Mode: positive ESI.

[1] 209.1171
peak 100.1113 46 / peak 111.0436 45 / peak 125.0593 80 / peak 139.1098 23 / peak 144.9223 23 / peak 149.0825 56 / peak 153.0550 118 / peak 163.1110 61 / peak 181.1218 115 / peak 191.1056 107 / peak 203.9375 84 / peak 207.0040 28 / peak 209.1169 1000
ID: Ion C12H17O3+, likely [M+H]+ of C12H16O3; structure open. (p = 0.81). Observed at 15.0 min.
Annotated peaks: 209.1169: C12H17O3+ (precursor); 191.1056: C12H15O2+; 181.1218: C11H17O2+; 163.1110: C11H15O+; 153.0550: C8H9O3+; 125.0593: C7H9O2+; 111.0436: C6H7O2+
Possible structures for C12H16O3 [M+H]+ (probability): Primin, CCCCCC1=CC(=O)C=C(OC)C1=O (0.09); COC1=CC(O)=C2CCC(C)(C)C1C2=O (0.06); something else (0.85)

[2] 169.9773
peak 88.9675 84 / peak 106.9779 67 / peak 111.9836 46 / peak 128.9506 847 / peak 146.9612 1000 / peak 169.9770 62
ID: Likely inorganic or metal-containing ion. (p = 0.80). Observed at 15.1 min.

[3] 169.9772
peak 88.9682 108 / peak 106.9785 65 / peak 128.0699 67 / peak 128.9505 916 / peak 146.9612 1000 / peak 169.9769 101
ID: Likely inorganic or metal-containing ion. (p = 0.80). Observed at 15.1 min.

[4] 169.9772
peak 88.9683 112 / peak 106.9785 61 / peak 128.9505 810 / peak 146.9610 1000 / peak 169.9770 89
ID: Likely inorganic or metal-containing ion. (p = 0.80). Observed at 15.3 min.

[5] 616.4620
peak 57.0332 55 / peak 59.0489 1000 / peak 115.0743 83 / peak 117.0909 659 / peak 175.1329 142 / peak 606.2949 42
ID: Likely PPG (10), CC(O)COC(C)COC(C)COC(C)COC(C)COC(C)COC(C)COC(C)COC(C)COC(C)CO (C30H62O11, [M+NH4]+). (p = 0.80). Observed at 15.4 min.
Annotated peaks: 175.1329: C9H19O3+; 117.0909: C6H13O2+; 115.0743: C6H11O2+; 59.0489: C3H7O+; 57.0332: C3H5O+
Possible structures for C30H62O11 [M+NH4]+ (probability): PPG (10), CC(O)COC(C)COC(C)COC(C)COC(C)COC(C)COC(C)COC(C)COC(C)COC(C)CO (0.80); CC(O)COC(C)COC(C)COC(C)COC(C)COCC(C)OCC(C)OCC(C)OCC(C)OCC(C)O (0.06); something else (0.14)

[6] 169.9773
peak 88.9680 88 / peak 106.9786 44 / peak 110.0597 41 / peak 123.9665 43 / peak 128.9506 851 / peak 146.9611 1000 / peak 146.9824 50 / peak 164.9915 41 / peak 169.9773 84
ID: Likely inorganic or metal-containing ion. (p = 0.80). Observed at 15.5 min.

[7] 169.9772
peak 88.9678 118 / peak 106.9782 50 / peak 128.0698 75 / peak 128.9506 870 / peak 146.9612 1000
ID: Likely inorganic or metal-containing ion. (p = 0.80). Observed at 15.5 min.

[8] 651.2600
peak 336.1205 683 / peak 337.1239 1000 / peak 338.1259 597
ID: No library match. Ranked ion formulas (unconfirmed): C35H38F3N4O3S+ (78% of fragment height). Observed at 15.7 min.

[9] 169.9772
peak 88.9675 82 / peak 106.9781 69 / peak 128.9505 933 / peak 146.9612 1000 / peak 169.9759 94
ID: Likely inorganic or metal-containing ion. (p = 0.80). Observed at 15.7 min.

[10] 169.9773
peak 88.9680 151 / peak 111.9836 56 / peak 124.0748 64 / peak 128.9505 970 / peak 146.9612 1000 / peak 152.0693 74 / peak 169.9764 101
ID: Likely inorganic or metal-containing ion. (p = 0.80). Observed at 15.8 min.

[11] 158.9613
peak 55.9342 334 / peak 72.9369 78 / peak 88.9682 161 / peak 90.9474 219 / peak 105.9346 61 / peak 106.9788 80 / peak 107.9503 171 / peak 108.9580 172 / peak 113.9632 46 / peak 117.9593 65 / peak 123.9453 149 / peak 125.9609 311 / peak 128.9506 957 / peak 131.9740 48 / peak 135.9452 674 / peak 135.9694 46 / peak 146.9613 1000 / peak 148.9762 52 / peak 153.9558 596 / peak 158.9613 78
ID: Likely inorganic or metal-containing ion. (p = 0.80). Observed at 15.9 min.

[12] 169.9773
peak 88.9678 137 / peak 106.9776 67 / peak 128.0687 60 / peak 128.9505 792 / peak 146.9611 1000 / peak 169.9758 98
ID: Likely inorganic or metal-containing ion. (p = 0.80). Observed at 15.9 min.

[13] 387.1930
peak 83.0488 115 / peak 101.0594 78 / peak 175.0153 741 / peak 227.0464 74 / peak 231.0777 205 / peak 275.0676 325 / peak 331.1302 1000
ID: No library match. Ranked ion formulas (unconfirmed): C19H32O6P+ (97% of fragment height). Top candidate: [M+H]+ of C19H31O6P. If C19H32O6P+: fragment formulas: 331.1302 C15H24O6P+, 275.0676 C11H16O6P+, 231.0777 C10H16O4P+, 227.0464 C10H12O4P+, 175.0153 C6H8O4P+, 101.0594 C5H9O2+, 83.0488 C5H7O+. Losses from the precursor: C4H8 to 331.1302. Observed at 16.1 min.

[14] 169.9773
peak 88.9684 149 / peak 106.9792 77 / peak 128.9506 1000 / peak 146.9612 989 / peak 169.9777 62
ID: Likely inorganic or metal-containing ion. (p = 0.80). Observed at 16.1 min.

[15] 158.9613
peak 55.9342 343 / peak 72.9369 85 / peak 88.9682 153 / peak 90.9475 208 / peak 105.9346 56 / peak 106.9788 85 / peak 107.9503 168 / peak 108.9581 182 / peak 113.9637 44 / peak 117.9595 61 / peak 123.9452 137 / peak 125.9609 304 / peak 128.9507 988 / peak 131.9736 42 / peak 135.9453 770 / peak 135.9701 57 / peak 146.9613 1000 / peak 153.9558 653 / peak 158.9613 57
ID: Likely inorganic or metal-containing ion. (p = 0.80). Observed at 16.2 min.

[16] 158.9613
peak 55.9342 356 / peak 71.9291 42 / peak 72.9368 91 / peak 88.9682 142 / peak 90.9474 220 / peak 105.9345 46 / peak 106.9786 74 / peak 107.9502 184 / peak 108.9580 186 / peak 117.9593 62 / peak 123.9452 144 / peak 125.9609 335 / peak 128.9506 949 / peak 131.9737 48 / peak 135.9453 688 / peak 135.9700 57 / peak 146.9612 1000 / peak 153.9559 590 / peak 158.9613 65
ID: Likely inorganic or metal-containing ion. (p = 0.80). Observed at 16.3 min.

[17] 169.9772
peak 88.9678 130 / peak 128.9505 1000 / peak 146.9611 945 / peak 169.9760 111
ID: Likely inorganic or metal-containing ion. (p = 0.80). Observed at 16.3 min.

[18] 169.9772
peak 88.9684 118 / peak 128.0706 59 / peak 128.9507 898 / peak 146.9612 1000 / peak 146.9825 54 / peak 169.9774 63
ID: Likely inorganic or metal-containing ion. (p = 0.80). Observed at 16.4 min.

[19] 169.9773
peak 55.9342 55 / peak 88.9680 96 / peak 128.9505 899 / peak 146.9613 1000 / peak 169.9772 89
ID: Likely inorganic or metal-containing ion. (p = 0.80). Observed at 16.4 min.

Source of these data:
Acquired on: Q Exactive
Run type: blank
Study: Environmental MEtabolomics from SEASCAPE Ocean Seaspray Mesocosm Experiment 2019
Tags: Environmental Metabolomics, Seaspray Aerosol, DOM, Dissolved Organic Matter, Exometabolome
